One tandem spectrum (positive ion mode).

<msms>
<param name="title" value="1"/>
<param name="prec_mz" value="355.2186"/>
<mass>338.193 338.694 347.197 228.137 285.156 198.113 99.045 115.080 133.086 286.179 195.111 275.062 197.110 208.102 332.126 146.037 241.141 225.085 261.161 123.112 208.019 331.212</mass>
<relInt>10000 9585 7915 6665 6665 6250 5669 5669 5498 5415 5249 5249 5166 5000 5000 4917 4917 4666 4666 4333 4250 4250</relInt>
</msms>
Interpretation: Precursor loses NH3 to 338.193. Small ions: 99.045 C5H7O2+. It comes off at 3.0 min.

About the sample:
Sample origin: Homo sapiens
Acquired on: maXis
Study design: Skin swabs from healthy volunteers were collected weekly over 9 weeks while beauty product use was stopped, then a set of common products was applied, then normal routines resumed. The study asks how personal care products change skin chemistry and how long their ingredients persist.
Material: skin swab, Armpit
Clinical group: healthy
Time: week 9
Treatment: personal products resumed
Method: C18 positive ESI, maXis Q-TOF
Project: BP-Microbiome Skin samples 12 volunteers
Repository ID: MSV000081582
